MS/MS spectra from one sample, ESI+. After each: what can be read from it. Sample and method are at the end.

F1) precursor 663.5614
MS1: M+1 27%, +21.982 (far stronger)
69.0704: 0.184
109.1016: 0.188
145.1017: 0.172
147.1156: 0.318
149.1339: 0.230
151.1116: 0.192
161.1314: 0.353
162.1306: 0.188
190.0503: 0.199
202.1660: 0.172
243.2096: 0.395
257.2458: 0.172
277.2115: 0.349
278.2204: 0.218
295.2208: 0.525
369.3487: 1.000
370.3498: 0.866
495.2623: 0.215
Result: Tentative composition C45H75O3+. This ion alone may not settle the call. Eluted at 1199 s. CE 20.

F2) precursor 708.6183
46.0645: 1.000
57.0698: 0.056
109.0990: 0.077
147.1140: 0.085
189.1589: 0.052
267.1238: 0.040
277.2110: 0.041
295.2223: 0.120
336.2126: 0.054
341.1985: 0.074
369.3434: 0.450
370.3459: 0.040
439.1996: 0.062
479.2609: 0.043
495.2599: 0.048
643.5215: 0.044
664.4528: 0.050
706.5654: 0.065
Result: Low-mass fragments fit 57.0698 C4H9+, 46.0645 C2H8N+. No formula scored well. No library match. The spectrum may be mixed. Eluted at 1227 s. CE 20.

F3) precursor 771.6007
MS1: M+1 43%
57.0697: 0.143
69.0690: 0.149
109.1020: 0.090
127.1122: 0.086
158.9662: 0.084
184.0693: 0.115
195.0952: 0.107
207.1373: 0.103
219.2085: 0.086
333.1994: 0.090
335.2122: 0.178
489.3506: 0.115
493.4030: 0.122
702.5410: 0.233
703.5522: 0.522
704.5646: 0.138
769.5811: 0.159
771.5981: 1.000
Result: Low-mass fragments fit 109.1020 C8H13+, 69.0690 C5H9+, 57.0697 C4H9+. No formula scored well. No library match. Eluted at 1232 s. CE 20.

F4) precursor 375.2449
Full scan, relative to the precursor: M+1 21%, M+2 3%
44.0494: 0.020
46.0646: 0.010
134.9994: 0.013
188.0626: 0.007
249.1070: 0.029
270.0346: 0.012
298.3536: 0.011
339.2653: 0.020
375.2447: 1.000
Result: Low-mass fragments fit 46.0646 C2H8N+, 44.0494 C2H6N+. No formula scored well. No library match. Eluted at 1249 s. CE 20.

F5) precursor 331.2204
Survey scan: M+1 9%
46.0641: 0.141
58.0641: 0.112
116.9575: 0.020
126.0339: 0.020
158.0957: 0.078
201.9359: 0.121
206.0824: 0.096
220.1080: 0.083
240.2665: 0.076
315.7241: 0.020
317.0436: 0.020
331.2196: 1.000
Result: Low-mass fragments fit 58.0641 C3H8N+, 46.0641 C2H8N+. No formula scored well. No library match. Eluted at 1254 s. CE 20.

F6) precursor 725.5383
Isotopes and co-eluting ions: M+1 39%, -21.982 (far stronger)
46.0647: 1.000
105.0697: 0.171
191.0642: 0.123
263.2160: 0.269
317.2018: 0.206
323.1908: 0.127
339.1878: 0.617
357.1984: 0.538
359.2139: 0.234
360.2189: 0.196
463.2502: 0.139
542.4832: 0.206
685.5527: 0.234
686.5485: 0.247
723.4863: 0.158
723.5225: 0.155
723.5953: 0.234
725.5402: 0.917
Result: Low-mass fragments fit 46.0647 C2H8N+. No formula scored well. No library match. Eluted at 1261 s. CE 20.

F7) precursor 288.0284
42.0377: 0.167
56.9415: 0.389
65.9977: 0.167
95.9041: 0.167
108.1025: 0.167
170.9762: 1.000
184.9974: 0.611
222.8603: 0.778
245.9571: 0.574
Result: Likely inorganic or metal-containing ion. The spectrum may be mixed. Eluted at 1309 s. CE 20.

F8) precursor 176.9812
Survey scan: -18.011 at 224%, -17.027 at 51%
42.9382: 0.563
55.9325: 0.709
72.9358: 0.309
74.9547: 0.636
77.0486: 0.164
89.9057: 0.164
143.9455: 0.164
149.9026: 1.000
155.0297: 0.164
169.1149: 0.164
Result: Likely inorganic or metal-containing ion. Eluted at 1312 s. CE 20.

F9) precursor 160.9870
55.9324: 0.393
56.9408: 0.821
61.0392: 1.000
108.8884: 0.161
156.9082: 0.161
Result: Likely inorganic or metal-containing ion. The spectrum may be mixed. Eluted at 1319 s. CE 20.

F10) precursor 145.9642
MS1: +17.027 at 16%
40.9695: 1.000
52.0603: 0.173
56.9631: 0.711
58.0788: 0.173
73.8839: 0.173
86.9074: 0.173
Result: Likely inorganic or metal-containing ion. Eluted at 1326 s. CE 20.

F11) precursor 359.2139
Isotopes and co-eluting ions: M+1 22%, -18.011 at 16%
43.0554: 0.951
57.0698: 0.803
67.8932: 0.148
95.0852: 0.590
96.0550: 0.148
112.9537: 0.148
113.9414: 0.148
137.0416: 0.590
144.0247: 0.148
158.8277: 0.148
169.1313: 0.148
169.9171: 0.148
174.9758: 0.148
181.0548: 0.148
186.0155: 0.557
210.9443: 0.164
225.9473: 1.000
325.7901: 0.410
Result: Low-mass fragments fit 57.0698 C4H9+, 43.0554 C3H7+. No formula scored well. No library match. Eluted at 1330 s. CE 20.

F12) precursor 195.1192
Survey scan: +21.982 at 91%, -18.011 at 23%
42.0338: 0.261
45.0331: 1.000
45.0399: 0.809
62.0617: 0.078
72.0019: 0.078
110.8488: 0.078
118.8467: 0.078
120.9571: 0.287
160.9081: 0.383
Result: No formula scored well. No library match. Eluted at 1362 s. CE 20.

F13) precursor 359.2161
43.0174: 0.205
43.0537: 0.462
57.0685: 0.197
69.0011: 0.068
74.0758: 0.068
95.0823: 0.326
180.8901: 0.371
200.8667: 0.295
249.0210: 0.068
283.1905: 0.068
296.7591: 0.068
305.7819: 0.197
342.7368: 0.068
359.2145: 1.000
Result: Low-mass fragments fit 57.0685 C4H9+, 43.0537 C3H7+, 43.0174 C2H3O+. No formula scored well. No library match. Eluted at 1370 s. CE 20.

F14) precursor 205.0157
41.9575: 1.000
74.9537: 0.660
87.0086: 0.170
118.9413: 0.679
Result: Likely inorganic or metal-containing ion. Eluted at 1371 s. CE 20.

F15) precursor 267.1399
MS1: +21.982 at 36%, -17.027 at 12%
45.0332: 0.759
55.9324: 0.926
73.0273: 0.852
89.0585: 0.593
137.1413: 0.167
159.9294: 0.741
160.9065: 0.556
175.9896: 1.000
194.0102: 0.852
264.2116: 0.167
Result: Low-mass fragments fit 89.0585 C4H9O2+, 73.0273 C3H5O2+, 45.0332 C2H5O+. No formula scored well. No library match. Eluted at 1397 s. CE 20.

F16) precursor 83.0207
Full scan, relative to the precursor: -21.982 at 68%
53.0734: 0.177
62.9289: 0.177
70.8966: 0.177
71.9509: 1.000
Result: Tentative composition CH4N2NaO+. This ion alone may not settle the call. Some main peaks are unassigned, so the spectrum may be mixed. Eluted at 1414 s. CE 20.

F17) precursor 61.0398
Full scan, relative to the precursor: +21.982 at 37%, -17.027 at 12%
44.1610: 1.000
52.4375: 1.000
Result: The ion is CH5N2O+. A better scan would help confirm this. Some main peaks are unassigned, so the spectrum may be mixed. Eluted at 1422 s. CE 20.

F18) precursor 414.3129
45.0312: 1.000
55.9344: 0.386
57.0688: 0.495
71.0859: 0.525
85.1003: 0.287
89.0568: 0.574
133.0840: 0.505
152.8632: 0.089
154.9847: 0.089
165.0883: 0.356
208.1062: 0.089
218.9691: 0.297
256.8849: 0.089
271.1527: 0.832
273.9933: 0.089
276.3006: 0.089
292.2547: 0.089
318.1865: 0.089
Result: Low-mass fragments fit 85.1003 C6H13+, 71.0859 C5H11+, 57.0688 C4H9+. No formula scored well. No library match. The spectrum may be mixed. Eluted at 1423 s. CE 20.

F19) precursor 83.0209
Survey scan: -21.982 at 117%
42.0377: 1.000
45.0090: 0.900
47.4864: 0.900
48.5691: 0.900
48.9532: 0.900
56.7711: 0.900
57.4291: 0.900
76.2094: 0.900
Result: Tentative composition CH4N2NaO+. This ion alone may not settle the call. Some main peaks are unassigned, so the spectrum may be mixed. Eluted at 1453 s. CE 20.

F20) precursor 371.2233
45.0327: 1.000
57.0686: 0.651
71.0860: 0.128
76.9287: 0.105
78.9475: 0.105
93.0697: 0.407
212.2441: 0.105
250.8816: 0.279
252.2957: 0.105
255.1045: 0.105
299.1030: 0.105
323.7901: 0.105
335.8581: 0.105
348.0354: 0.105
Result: Low-mass fragments fit 71.0860 C5H11+, 57.0686 C4H9+, 45.0327 C2H5O+. Candidate ion formulas, none certain: C16H35O9+ (50% of fragment height); C20H35O4S+ (50% of fragment height). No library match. Eluted at 1463 s. CE 20.

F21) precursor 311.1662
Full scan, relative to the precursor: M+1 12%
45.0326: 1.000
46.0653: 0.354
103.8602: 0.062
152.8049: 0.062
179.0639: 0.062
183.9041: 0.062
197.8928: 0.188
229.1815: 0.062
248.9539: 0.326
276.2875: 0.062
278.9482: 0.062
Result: Low-mass fragments fit 46.0653 C2H8N+, 45.0326 C2H5O+. No formula scored well. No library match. Eluted at 1463 s. CE 20.

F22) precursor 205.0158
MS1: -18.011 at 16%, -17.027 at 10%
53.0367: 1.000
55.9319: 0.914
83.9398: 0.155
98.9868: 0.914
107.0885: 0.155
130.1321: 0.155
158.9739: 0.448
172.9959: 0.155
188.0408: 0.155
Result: Precursor loses C2H6O to 158.9739. No formula scored well. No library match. Eluted at 1467 s. CE 20.

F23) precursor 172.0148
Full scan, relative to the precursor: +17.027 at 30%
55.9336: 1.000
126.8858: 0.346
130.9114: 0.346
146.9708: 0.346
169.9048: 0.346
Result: Likely inorganic or metal-containing ion. Eluted at 1470 s. CE 20.

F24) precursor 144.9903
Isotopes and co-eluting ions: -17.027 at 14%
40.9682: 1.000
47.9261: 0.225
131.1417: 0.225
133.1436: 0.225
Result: Likely inorganic or metal-containing ion. Eluted at 1475 s. CE 20.

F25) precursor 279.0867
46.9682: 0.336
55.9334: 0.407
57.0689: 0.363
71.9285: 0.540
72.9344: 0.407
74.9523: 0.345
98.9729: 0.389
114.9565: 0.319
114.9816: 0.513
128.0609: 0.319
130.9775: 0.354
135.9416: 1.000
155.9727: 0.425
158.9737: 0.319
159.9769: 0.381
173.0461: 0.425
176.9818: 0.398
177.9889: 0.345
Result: Low-mass fragments fit 57.0689 C4H9+. No formula scored well. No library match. The spectrum may be mixed. Eluted at 1481 s. CE 20.

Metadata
Sample origin: Homo sapiens
Mass spectrometer: Bruker TIMS tof MS
Sample: material: urine; extract: untreated raw urine; sample source: Urine; factor: Metabolite peak Area
Project: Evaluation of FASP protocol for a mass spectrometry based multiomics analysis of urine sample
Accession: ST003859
